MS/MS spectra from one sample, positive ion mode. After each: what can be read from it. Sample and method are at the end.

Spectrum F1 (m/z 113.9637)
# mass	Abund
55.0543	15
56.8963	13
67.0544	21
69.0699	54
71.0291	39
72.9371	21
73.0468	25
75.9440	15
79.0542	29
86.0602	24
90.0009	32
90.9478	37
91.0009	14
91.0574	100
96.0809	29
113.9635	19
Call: No confident formula. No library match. RT 14.0 min. Collision energy 25.

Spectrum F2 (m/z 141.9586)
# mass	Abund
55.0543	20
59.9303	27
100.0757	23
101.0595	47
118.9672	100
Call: No confident formula. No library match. The spectrum may be mixed. RT 14.0 min. Collision energy 25.

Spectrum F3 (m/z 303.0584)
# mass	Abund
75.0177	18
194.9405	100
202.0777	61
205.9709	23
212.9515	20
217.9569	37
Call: Reads as inorganic or metal-containing ion. (p = 0.80). RT 14.1 min. Collision energy 25.

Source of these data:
Organism: Homo sapiens
Mass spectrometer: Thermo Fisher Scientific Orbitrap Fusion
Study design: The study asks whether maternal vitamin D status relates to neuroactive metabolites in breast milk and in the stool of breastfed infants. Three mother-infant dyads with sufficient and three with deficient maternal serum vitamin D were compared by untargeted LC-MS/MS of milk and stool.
Sample: extract: methanol; clinical group: maternal vitamin D deficient (25-D <20 ng/mL); material: breast milk; chromatography: Reversed phase; Phenomenex Luna C18 (100 mm x 1 mm, 3-micron, 100 angstrom Pore); vitamin d status: Low
Study: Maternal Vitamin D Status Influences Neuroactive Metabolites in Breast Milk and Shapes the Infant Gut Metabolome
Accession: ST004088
